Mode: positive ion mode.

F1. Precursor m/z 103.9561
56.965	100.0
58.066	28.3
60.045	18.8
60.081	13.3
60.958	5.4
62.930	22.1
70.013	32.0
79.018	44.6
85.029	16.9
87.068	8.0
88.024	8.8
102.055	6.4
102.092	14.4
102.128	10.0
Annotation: No annotation. Retention 2.1 min.

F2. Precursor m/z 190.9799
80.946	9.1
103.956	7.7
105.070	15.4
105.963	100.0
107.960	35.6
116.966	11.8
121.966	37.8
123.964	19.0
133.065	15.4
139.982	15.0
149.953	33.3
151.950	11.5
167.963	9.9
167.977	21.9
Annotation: Likely inorganic or metal-containing ion. Confidence 0.80. Retention 2.1 min.

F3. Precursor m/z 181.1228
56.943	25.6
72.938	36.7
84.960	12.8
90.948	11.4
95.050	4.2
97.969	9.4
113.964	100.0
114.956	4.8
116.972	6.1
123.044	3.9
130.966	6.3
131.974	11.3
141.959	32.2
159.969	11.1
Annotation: Ion formula probably C11H17O2+. The call may need more than this one scan. Much of the strong signal is not assigned to this ion. Retention 2.2 min.

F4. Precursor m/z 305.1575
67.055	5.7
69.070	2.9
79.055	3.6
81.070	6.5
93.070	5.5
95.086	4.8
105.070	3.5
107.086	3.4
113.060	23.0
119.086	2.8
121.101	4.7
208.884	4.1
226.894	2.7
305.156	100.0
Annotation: By mass alone: 121.101 C9H13+, 119.086 C9H11+, 113.060 C6H9O2+, 107.086 C8H11+, 105.070 C8H9+, 95.086 C7H11+, 93.070 C7H9+, 81.070 C6H9+, 79.055 C6H7+, 69.070 C5H9+, 67.055 C5H7+. Retention 2.2 min.

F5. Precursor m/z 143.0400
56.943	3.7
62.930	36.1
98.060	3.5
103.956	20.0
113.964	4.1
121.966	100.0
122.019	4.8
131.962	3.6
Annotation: Likely inorganic or metal-containing ion. This scan alone may not settle the call. Confidence 0.78. Retention 2.2 min.

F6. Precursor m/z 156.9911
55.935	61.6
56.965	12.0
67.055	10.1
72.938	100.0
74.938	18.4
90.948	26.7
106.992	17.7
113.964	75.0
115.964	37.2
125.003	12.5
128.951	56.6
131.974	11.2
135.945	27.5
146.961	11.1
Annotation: Likely inorganic or metal-containing ion. Confidence 0.80. Retention 2.2 min.

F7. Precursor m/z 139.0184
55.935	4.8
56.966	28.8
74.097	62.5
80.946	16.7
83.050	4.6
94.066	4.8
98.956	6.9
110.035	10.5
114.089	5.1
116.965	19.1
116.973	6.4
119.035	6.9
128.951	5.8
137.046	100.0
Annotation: Likely inorganic or metal-containing ion. This scan alone may not settle the call. Confidence 0.78. Retention 2.2 min.

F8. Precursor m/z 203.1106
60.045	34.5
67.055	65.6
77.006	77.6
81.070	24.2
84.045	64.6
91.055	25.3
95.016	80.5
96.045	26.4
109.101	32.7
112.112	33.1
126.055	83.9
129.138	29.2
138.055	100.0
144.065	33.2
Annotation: By mass alone: 109.101 C8H13+, 81.070 C6H9+, 67.055 C5H7+. Retention 2.3 min.

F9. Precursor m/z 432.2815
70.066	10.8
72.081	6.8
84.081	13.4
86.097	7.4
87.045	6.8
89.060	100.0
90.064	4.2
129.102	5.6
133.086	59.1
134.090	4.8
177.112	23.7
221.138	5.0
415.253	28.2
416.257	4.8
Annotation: [M+NH4]+ of C18H38O10, probably Nonaethylene glycol, OCCOCCOCCOCCOCCOCCOCCOCCOCCO. Class: Organooxygen compounds. Confidence 0.86. Retention 2.3 min.
Chance of each structure for C18H38O10 [M+NH4]+: 0.86 Nonaethylene glycol, OCCOCCOCCOCCOCCOCCOCCOCCOCCO; 0.14 none of these
Assigned peaks: 87.045: C4H7O2+; 89.060: C4H9O2+; 133.086: C6H13O3+; 177.112: C8H17O4+; 221.138: C10H21O5+; 415.253: C18H39O10+ (loss of NH3)

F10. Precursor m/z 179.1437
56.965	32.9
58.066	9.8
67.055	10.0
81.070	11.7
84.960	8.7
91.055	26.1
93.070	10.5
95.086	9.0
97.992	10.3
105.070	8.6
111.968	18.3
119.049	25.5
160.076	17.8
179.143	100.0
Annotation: Likely formula C12H18O ([M+H]+, ion C12H19O+). Retention 2.3 min.

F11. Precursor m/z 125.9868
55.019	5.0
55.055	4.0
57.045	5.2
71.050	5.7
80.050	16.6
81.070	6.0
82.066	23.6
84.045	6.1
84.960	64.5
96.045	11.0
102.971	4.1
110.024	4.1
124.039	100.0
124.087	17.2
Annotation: Unknown. Retention 2.3 min.

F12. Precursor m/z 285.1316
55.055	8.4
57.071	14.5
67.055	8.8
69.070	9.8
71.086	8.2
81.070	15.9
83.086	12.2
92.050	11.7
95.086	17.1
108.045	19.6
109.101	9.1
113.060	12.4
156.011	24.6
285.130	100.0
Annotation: By mass alone: 113.060 C6H9O2+, 109.101 C8H13+, 108.045 C6H6NO+, 95.086 C7H11+, 92.050 C6H6N+, 83.086 C6H11+, 81.070 C6H9+, 71.086 C5H11+, 69.070 C5H9+, 67.055 C5H7+, 57.071 C4H9+, 55.055 C4H7+. Retention 2.4 min.

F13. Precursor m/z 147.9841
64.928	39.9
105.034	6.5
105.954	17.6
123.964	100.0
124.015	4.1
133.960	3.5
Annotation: Likely inorganic or metal-containing ion. Confidence 0.80. Retention 2.4 min.

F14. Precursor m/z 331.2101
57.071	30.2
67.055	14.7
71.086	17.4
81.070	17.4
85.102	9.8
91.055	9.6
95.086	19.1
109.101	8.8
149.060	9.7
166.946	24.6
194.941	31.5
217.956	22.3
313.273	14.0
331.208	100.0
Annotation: By mass alone: 109.101 C8H13+, 95.086 C7H11+, 91.055 C7H7+, 85.102 C6H13+, 81.070 C6H9+, 71.086 C5H11+, 67.055 C5H7+. Retention 2.5 min.

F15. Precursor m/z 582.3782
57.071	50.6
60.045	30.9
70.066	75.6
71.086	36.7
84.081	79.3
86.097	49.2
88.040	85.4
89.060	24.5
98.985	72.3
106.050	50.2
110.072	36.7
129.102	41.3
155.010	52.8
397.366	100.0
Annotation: By mass alone: 129.102 C6H13N2O+, 110.072 C5H8N3+, 106.050 C3H8NO3+, 89.060 C4H9O2+, 88.040 C3H6NO2+, 86.097 C5H12N+, 84.081 C5H10N+, 71.086 C5H11+, 70.066 C4H8N+, 60.045 C2H6NO+. Retention 2.6 min.

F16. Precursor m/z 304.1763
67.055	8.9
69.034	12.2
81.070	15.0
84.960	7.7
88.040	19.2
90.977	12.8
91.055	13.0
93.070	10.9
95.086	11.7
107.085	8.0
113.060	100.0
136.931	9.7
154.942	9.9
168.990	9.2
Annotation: By mass alone: 113.060 C6H9O2+, 107.085 C8H11+, 95.086 C7H11+, 93.070 C7H9+, 91.055 C7H7+, 88.040 C3H6NO2+, 81.070 C6H9+, 69.034 C4H5O+, 67.055 C5H7+. Formula candidates: C14H26NO6+ (74% of fragment height). Retention 2.6 min.

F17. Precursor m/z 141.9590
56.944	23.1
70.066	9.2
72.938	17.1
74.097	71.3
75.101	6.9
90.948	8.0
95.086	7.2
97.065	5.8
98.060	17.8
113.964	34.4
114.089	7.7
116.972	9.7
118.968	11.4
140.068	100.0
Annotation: Likely inorganic or metal-containing ion. Confidence 0.80. Retention 2.6 min.

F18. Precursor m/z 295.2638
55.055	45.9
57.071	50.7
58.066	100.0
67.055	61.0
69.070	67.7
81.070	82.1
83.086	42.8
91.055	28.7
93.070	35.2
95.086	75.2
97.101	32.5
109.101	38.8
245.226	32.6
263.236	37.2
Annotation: By mass alone: 109.101 C8H13+, 97.101 C7H13+, 95.086 C7H11+, 93.070 C7H9+, 91.055 C7H7+, 83.086 C6H11+, 81.070 C6H9+, 69.070 C5H9+, 67.055 C5H7+. Retention 2.6 min.

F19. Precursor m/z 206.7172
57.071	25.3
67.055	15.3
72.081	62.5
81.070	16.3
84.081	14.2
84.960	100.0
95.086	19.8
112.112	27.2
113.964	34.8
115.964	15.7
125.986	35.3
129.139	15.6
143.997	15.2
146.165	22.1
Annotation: Not annotated. Retention 2.6 min.

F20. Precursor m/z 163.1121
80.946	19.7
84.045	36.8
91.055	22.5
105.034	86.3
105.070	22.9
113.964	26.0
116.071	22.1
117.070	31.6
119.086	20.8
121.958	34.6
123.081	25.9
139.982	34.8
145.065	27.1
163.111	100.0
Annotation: Mass differences fit C2H6O to 117.070. By mass alone: 123.081 C8H11O+, 119.086 C9H11+, 117.070 C9H9+, 105.070 C8H9+, 91.055 C7H7+. Retention 2.7 min.

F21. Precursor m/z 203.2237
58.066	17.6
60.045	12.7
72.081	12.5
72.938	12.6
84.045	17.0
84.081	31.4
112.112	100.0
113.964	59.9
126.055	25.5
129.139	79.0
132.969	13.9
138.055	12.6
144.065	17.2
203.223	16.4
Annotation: Ion formula probably C10H27N4+. Much of the strong signal is not assigned to this ion. Retention 2.7 min.

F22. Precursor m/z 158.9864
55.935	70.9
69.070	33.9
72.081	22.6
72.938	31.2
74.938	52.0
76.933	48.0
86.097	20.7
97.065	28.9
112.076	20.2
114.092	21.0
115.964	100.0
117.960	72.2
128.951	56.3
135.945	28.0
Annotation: Likely inorganic or metal-containing ion. This scan alone may not settle the call. Confidence 0.78. Retention 2.7 min.

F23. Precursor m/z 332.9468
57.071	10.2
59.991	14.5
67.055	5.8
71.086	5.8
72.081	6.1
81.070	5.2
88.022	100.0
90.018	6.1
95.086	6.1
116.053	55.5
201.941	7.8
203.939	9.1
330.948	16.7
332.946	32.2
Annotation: By mass alone: 95.086 C7H11+, 81.070 C6H9+, 72.081 C4H10N+, 71.086 C5H11+, 67.055 C5H7+, 57.071 C4H9+. Retention 2.9 min.

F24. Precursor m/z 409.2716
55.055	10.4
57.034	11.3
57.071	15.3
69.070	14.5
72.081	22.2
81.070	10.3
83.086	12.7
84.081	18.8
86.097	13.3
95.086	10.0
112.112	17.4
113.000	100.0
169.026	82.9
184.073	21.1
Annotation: By mass alone: 112.112 C7H14N+, 95.086 C7H11+, 86.097 C5H12N+, 84.081 C5H10N+, 83.086 C6H11+, 81.070 C6H9+, 72.081 C4H10N+, 69.070 C5H9+, 55.055 C4H7+. Retention 2.9 min.

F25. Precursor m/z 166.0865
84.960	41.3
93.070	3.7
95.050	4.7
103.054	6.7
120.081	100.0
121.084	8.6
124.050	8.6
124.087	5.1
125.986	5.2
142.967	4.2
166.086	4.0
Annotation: Tentatively Phenylalanine, NC(Cc1ccccc1)C(=O)O (C9H11NO2, [M+H]+). Confidence 0.55. Retention 2.9 min.
Chance of each structure for C9H11NO2 [M+H]+: 0.55 Phenylalanine, NC(Cc1ccccc1)C(=O)O; 0.45 none of these
Assigned peaks: 95.050: C6H7O+ (loss of C3H5NO); 103.054: C8H7+ (loss of CH5NO2); 120.081: C8H10N+ (loss of CH2O2); 166.086: C9H12NO2+ precursor

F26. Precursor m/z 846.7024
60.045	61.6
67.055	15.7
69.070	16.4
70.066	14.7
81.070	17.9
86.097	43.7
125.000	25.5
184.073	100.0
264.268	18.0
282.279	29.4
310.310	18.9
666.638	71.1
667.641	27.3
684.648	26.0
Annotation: Mass differences fit C6H12O6 to 666.638. By mass alone: 86.097 C5H12N+, 81.070 C6H9+, 70.066 C4H8N+, 69.070 C5H9+, 67.055 C5H7+, 60.045 C2H6NO+. Retention 2.9 min.

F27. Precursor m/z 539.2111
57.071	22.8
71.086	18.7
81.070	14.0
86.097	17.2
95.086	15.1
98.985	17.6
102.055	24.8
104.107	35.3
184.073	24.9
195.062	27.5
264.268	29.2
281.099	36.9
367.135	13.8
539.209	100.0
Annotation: By mass alone: 104.107 C5H14NO+, 102.055 C4H8NO2+, 95.086 C7H11+, 86.097 C5H12N+, 81.070 C6H9+. Retention 2.9 min.

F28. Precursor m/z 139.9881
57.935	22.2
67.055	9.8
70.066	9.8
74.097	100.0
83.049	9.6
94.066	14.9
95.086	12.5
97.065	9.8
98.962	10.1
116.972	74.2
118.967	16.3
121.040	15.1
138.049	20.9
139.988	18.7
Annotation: Likely inorganic or metal-containing ion. This scan alone may not settle the call. Confidence 0.78. Retention 2.9 min.

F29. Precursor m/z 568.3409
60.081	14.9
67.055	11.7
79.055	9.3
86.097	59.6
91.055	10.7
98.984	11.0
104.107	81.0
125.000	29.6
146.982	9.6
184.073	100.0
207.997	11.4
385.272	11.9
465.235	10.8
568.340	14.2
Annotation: Tentatively the lipid LPC 22:6 (C30H50NO7P, [M+H]+). Confidence 0.52. Retention 2.9 min.
Assigned peaks: 60.081: C3H10N+; 67.055: C5H7+; 79.055: C6H7+; 86.097: C5H12N+; 91.055: C7H7+; 98.984: H4O4P+; 104.107: C5H14NO+; 125.000: C2H6O4P+; 184.073: C5H15NO4P+; 385.272: C18H42O6P+ (loss of C12H9NO); 568.340: C30H51NO7P+ precursor

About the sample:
MS platform: Q Exactive Plus
Method: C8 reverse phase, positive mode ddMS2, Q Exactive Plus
Run type: blank
Data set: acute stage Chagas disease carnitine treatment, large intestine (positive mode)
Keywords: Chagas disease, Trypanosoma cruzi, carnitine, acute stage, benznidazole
